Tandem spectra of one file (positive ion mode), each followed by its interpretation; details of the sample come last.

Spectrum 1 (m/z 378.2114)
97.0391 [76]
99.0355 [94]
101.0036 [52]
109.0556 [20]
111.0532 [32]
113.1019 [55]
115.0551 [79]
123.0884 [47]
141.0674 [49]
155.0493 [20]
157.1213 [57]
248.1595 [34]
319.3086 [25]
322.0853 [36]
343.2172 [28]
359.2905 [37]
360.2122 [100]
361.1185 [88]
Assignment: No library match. No formula scored well. Small ions: 97.0391 C4H5N2O+. Observed at 4.2 min.

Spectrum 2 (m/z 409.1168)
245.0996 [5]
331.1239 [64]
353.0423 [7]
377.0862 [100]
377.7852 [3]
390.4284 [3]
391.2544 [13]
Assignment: Reads as metal adduct ion. A better scan would help confirm this. Observed at 4.4 min.

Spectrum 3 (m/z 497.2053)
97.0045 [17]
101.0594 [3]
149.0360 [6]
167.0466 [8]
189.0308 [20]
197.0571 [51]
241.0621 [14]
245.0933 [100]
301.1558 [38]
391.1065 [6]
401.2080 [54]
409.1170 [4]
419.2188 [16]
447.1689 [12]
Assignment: Ion formula probably C21H39O9P2+. Observed at 4.4 min.
Peak assignments: 447.1689 C20H33O7P2+ (loss of CH6O2); 401.2080 C20H34O6P+ (loss of CH5O3P); 301.1558 C15H26O4P+; 245.0933 C11H18O4P+; 241.0621 C11H14O4P+; 197.0571 C6H14O5P+; 189.0308 C7H10O4P+; 167.0466 C5H12O4P+; 149.0360 C5H10O3P+; 97.0045 CH6O3P+

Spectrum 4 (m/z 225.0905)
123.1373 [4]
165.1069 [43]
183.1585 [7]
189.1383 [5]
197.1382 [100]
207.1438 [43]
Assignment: The ion is C15H13O2+. A better scan would help confirm this. Much of the strong signal is not assigned to this ion. Observed at 4.5 min.

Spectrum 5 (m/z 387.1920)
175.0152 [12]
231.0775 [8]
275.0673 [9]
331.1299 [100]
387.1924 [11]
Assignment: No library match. Formula candidates: C19H32O6P+ (100% of fragment height). Assuming C19H32O6P+: fragments: 331.1299 C15H24O6P+, 275.0673 C11H16O6P+, 231.0775 C10H16O4P+, 175.0152 C6H8O4P+. Neutral losses: C4H8 to 331.1299. Observed at 4.3 min.

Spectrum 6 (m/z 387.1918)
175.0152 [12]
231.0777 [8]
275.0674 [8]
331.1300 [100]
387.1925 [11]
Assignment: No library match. Formula candidates: C19H32O6P+ (100% of fragment height); C24H28NaO3+ (100% of fragment height). Assuming C19H32O6P+: peaks explained: 331.1300 C15H24O6P+, 275.0674 C11H16O6P+, 231.0777 C10H16O4P+, 175.0152 C6H8O4P+. Neutral losses: C4H8 to 331.1300. Observed at 4.4 min.

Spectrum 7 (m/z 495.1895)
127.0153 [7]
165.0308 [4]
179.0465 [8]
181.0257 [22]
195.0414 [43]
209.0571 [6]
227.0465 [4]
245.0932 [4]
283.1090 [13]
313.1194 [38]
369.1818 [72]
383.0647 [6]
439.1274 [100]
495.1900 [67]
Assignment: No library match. Formula candidates: C21H37O9P2+ (100% of fragment height). If right, neutral C21H36O9P2, [M+H]+. Assuming C21H37O9P2+: peaks explained: 439.1274 C17H29O9P2+, 383.0647 C13H21O9P2+, 369.1818 C19H30O5P+, 313.1194 C15H22O5P+, 283.1090 C14H20O4P+, 209.0571 C7H14O5P+, 195.0414 C6H12O5P+, 181.0257 C5H10O5P+, 179.0465 C6H12O4P+, 165.0308 C5H10O4P+, 127.0153 C2H8O4P+. Neutral losses: C4H8 to 439.1274. Observed at 4.5 min.

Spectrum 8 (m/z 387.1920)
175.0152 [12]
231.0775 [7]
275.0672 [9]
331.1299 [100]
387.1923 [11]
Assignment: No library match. Formula candidates: C19H32O6P+ (100% of fragment height); C24H28NaO3+ (100% of fragment height). Assuming C19H32O6P+: main product ions: 331.1299 C15H24O6P+, 275.0672 C11H16O6P+, 231.0775 C10H16O4P+, 175.0152 C6H8O4P+. Neutral losses: C4H8 to 331.1299. Observed at 4.6 min.

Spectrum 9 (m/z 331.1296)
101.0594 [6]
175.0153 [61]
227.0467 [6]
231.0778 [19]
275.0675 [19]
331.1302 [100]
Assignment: Ion formula probably C15H24O6P+. Observed at 4.7 min.
Chance of each structure for C15H23O6P [M+H]+: 15% CCCCOP(=O)(OCC1(CO)COC1)Oc1ccccc1 (in silico); 85% something else
Peak assignments: 331.1302 C15H24O6P+ (precursor); 275.0675 C11H16O6P+ (loss of C4H8); 231.0778 C10H16O4P+; 227.0467 C10H12O4P+; 175.0153 C6H8O4P+; 101.0594 C5H9O2+

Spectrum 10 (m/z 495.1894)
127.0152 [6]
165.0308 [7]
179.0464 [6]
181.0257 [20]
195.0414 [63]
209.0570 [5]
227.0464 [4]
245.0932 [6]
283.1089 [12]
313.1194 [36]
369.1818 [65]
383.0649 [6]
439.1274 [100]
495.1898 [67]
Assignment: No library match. Formula candidates: C21H37O9P2+ (100% of fragment height). If right, neutral C21H36O9P2, [M+H]+. Assuming C21H37O9P2+: fragment formulas: 439.1274 C17H29O9P2+, 383.0649 C13H21O9P2+, 369.1818 C19H30O5P+, 313.1194 C15H22O5P+, 283.1089 C14H20O4P+, 245.0932 C11H18O4P+, 227.0464 C10H12O4P+, 209.0570 C7H14O5P+, 195.0414 C6H12O5P+, 181.0257 C5H10O5P+, 179.0464 C6H12O4P+, 165.0308 C5H10O4P+, 127.0152 C2H8O4P+. Neutral losses: C4H8 to 439.1274. Observed at 4.7 min.

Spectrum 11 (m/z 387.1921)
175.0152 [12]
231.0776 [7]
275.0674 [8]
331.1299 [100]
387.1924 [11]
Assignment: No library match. Formula candidates: C19H32O6P+ (100% of fragment height); C24H28NaO3+ (100% of fragment height). Assuming C19H32O6P+: fragment formulas: 331.1299 C15H24O6P+, 275.0674 C11H16O6P+, 231.0776 C10H16O4P+, 175.0152 C6H8O4P+. Neutral losses: C4H8 to 331.1299. Observed at 4.8 min.

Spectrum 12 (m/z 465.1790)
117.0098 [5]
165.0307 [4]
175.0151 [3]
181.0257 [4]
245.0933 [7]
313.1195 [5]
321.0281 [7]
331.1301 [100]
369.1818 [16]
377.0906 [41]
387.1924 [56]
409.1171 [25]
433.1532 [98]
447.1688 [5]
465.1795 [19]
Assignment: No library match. Formula candidates: C20H35O8P2+ (100% of fragment height). If right, neutral C20H34O8P2, [M+H]+. Assuming C20H35O8P2+: fragments: 447.1688 C20H33O7P2+, 433.1532 C19H31O7P2+, 409.1171 C16H27O8P2+, 377.0906 C15H23O7P2+, 369.1818 C19H30O5P+, 321.0281 C11H15O7P2+, 313.1195 C15H22O5P+, 245.0933 C11H18O4P+, 181.0257 C5H10O5P+. Neutral losses: CH4O to 433.1532, C4H8 to 409.1171. Observed at 4.4 min.

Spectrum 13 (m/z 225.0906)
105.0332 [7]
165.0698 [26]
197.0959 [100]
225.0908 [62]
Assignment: Tentatively methyl 2-hydroxy-2,2-diphenylacetate, COC(=O)C(O)(c1ccccc1)c1ccccc1 (C15H14O3, [M+H-H2O]+). Observed at 4.4 min.
Chance of each structure for C15H14O3 [M+H-H2O]+: 69% methyl 2-hydroxy-2,2-diphenylacetate, COC(=O)C(O)(c1ccccc1)c1ccccc1; 31% something else
Peak assignments: 225.0908 C15H13O2+ (precursor); 197.0959 C14H13O+ (loss of CO); 165.0698 C13H9+ (loss of C2H4O2); 105.0332 C7H5O+

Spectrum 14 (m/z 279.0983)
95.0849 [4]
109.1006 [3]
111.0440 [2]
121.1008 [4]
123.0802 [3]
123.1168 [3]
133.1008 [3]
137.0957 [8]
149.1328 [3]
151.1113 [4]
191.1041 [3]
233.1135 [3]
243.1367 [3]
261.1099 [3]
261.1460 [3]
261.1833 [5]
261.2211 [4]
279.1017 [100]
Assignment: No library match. No formula scored well. Small ions: 151.1113 C10H15O+, 137.0957 C9H13O+, 133.1008 C10H13+, 123.1168 C9H15+, 123.0802 C8H11O+, 121.1008 C9H13+, 111.0440 C6H7O2+, 109.1006 C8H13+, 95.0849 C7H11+. Observed at 4.5 min.

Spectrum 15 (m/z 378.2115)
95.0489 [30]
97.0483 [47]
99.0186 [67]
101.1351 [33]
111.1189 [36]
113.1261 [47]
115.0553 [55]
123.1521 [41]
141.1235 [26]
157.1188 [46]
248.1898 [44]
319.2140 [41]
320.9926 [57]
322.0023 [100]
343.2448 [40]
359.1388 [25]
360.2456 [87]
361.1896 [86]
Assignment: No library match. No formula scored well. Small ions: 99.0186 C3H3N2O2+, 95.0489 C6H7O+. Observed at 4.4 min.

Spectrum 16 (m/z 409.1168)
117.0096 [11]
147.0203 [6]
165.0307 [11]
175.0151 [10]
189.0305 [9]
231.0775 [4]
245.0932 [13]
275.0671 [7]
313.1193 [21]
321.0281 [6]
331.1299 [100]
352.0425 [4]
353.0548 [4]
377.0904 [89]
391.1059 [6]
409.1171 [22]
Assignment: Reads as metal adduct ion. Observed at 4.4 min.

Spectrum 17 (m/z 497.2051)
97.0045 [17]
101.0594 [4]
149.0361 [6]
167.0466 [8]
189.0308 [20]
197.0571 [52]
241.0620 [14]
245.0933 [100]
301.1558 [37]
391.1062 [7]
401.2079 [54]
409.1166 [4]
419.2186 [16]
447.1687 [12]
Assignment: Ion formula probably C21H39O9P2+. Observed at 4.2 min.
Peak assignments: 447.1687 C20H33O7P2+ (loss of CH6O2); 401.2079 C20H34O6P+ (loss of CH5O3P); 301.1558 C15H26O4P+; 245.0933 C11H18O4P+; 241.0620 C11H14O4P+; 197.0571 C6H14O5P+; 189.0308 C7H10O4P+; 167.0466 C5H12O4P+; 149.0361 C5H10O3P+; 97.0045 CH6O3P+

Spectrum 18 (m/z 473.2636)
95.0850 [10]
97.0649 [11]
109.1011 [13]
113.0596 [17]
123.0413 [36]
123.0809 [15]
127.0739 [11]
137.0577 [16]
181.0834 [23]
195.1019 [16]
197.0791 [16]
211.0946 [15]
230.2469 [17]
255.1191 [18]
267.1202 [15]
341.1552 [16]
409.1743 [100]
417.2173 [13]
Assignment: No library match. No formula scored well. Small ions: 113.0596 C6H9O2+, 109.1011 C8H13+, 97.0649 C6H9O+, 95.0850 C7H11+. Observed at 4.2 min.

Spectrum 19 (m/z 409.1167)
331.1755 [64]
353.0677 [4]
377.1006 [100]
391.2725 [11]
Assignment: Reads as metal adduct ion. A better scan would help confirm this. Observed at 4.3 min.

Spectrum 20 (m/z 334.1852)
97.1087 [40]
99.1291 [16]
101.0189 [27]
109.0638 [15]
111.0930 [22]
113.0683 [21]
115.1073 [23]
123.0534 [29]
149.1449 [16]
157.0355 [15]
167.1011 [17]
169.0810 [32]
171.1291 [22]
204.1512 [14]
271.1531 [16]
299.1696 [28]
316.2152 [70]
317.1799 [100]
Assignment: The ion is C15H28NO7+. A better scan would help confirm this. Much of the strong signal is not assigned to this ion. Observed at 4.3 min.

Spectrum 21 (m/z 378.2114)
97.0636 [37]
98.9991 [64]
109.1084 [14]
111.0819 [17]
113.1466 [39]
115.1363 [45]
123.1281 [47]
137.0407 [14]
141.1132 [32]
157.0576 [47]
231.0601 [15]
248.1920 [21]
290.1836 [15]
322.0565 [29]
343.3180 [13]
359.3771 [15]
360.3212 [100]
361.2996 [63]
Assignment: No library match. No formula scored well. Small ions: 141.1132 C6H13N4+. Observed at 4.6 min.

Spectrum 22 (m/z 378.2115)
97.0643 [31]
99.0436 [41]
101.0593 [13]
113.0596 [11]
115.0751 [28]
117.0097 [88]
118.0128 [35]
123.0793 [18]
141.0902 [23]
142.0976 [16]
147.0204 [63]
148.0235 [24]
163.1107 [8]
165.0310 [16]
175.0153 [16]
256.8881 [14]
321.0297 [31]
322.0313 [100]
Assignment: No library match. No formula scored well. Small ions: 115.0751 C6H11O2+, 113.0596 C6H9O2+, 101.0593 C5H9O2+, 99.0436 C5H7O2+, 97.0643 C6H9O+. Observed at 4.4 min.

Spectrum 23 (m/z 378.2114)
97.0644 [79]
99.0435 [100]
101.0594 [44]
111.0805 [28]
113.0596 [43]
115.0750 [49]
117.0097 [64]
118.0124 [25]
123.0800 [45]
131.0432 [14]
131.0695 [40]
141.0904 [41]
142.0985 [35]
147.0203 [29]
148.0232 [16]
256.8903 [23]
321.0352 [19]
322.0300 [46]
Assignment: Ion formula probably C17H32NO8+. The call may need more than this one scan. Observed at 4.2 min.
Peak assignments: 141.0904 C8H13O2+; 131.0695 C6H11O3+; 123.0800 C8H11O+; 115.0750 C6H11O2+; 113.0596 C6H9O2+; 111.0805 C7H11O+; 101.0594 C5H9O2+; 99.0435 C5H7O2+; 97.0644 C6H9O+

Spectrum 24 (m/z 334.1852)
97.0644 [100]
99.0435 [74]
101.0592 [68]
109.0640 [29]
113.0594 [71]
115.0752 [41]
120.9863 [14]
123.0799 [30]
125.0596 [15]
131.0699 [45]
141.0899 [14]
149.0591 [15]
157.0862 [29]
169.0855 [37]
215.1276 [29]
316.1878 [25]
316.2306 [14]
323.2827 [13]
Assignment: C15H28NO7+; most likely C15H24O7 as [M+NH4]+. No structure assigned. A better scan would help confirm this. Observed at 4.3 min.
Peak assignments: 215.1276 C11H19O4+; 169.0855 C9H13O3+; 157.0862 C8H13O3+; 149.0591 C9H9O2+; 141.0899 C8H13O2+; 131.0699 C6H11O3+; 125.0596 C7H9O2+; 123.0799 C8H11O+; 115.0752 C6H11O2+; 113.0594 C6H9O2+; 109.0640 C7H9O+; 101.0592 C5H9O2+; 99.0435 C5H7O2+; 97.0644 C6H9O+

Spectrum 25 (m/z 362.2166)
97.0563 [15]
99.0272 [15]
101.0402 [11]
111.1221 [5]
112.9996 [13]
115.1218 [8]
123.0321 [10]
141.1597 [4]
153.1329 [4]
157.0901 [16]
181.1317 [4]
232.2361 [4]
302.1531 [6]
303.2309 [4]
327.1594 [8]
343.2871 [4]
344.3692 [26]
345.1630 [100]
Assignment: The ion is C17H32NO7+. A better scan would help confirm this. Much of the strong signal is not assigned to this ion. Observed at 4.3 min.

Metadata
Source: Homo sapiens
Instrument: LTQ Velos ETD
This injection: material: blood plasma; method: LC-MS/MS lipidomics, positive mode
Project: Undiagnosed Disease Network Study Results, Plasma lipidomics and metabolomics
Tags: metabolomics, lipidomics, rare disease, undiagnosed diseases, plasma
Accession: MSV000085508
